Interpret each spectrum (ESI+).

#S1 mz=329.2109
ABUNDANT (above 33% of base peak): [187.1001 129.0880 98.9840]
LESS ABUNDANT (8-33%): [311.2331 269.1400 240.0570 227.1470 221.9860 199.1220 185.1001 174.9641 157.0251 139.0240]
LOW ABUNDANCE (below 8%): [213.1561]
Best ion formula, uncertain: C21H29O3+. A better scan would help confirm this. Some main peaks are unassigned, so the spectrum may be mixed. Observed at 14.9 min.

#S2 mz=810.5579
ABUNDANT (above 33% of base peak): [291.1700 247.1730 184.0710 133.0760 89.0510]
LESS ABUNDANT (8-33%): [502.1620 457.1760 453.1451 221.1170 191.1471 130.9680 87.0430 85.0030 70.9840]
No confident match or formula. Observed at 14.9 min.

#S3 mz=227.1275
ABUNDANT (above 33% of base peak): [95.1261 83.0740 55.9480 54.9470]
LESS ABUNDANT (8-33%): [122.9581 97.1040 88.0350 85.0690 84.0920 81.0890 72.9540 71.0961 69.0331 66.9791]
The ion is C12H19O4+. A better scan would help confirm this. Some main peaks are unassigned, so the spectrum may be mixed. Observed at 14.9 min.

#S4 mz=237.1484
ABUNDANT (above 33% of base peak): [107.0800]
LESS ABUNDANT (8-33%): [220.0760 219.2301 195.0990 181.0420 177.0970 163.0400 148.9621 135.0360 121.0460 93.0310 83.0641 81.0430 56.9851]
The ion is C14H21O3+. A better scan would help confirm this. Some main peaks are unassigned, so the spectrum may be mixed. Observed at 14.9 min.

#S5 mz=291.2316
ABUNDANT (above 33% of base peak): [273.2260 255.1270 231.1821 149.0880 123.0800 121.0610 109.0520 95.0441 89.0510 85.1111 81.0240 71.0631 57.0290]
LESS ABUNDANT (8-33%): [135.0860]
Best ion formula, uncertain: C19H31O2+. Some main peaks are unassigned, so the spectrum may be mixed. Observed at 14.9 min.

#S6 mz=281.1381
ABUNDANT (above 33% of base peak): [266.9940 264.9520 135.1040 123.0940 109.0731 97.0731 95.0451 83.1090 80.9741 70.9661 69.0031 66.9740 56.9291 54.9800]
Unassigned. Observed at 14.9 min.

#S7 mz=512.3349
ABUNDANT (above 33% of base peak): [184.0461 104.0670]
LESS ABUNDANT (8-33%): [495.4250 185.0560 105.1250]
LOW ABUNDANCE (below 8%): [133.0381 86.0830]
The ion is C24H51NO8P+. A better scan would help confirm this. Observed at 14.9 min.

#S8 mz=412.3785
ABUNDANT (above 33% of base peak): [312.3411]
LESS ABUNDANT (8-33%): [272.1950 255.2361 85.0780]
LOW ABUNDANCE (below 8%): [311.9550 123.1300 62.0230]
Best ion formula, uncertain: C25H50NO3+. Observed at 14.9 min.

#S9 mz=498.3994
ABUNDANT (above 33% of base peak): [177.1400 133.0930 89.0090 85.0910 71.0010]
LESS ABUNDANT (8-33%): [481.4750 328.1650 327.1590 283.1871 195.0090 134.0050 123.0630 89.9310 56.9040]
Best ion formula, uncertain: C25H56NO8+. A better scan would help confirm this. Some main peaks are unassigned, so the spectrum may be mixed. Observed at 14.9 min.

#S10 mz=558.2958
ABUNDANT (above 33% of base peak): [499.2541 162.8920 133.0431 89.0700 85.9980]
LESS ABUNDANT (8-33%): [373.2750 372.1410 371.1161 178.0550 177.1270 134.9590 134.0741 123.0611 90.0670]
Best ion formula, uncertain: C26H50KNO7P+. Another ion of the same compound would help confirm this. Observed at 14.9 min.

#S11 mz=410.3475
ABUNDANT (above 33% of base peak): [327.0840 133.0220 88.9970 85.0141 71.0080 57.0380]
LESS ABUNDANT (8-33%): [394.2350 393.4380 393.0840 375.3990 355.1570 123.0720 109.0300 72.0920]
The ion is C21H48NO6+. A better scan would help confirm this. Some main peaks are unassigned, so the spectrum may be mixed. Observed at 14.9 min.

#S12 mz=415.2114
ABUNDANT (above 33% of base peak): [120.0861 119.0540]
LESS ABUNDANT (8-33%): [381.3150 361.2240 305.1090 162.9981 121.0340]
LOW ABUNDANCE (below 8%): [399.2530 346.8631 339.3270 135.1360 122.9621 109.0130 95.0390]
Best ion formula, uncertain: C24H31O6+. Another ion of the same compound would help confirm this. Some main peaks are unassigned, so the spectrum may be mixed. Observed at 14.9 min.

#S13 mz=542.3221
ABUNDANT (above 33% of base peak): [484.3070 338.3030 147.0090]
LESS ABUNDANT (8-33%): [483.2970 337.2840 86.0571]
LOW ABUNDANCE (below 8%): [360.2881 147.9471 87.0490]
The ion is C26H50NNaO7P+. A better scan would help confirm this. Some main peaks are unassigned, so the spectrum may be mixed. Observed at 14.9 min.

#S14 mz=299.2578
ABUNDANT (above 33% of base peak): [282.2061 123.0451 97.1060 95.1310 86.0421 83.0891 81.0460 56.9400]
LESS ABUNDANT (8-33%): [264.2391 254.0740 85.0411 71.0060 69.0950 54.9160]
Best ion formula, uncertain: C18H35O3+. Some main peaks are unassigned, so the spectrum may be mixed. Observed at 14.9 min.

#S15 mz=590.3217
ABUNDANT (above 33% of base peak): [533.3240 104.0701 [C4H10NO2+]]
LESS ABUNDANT (8-33%): [532.3200 184.0181 133.0181 119.1240 88.9770 86.0850]
LOW ABUNDANCE (below 8%): [293.2630 292.1260 183.1001 [C10H15O3+] 146.9780 121.0240 106.1290]
A weak lead: LPC 22:6, C30H50NO7P, [M+Na]+. A better scan would help confirm this. Observed at 14.9 min.

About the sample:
Organism or sample type: Homo sapiens
Instrument: Orbitrap Eclipse
Preparation in this study: NIST SRM 1950 plasma lipid extract, capillary nanoLC, nanoelectrospray, Orbitrap Eclipse; data-dependent MS/MS acquired in Orbitrap or linear ion trap.
Method: MS/MS in quadrupole linear ion trap
Material: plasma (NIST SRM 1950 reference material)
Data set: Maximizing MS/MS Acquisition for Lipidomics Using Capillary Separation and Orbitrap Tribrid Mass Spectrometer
Tags: lipidomics, nanoLC, tribrid instrument
MassIVE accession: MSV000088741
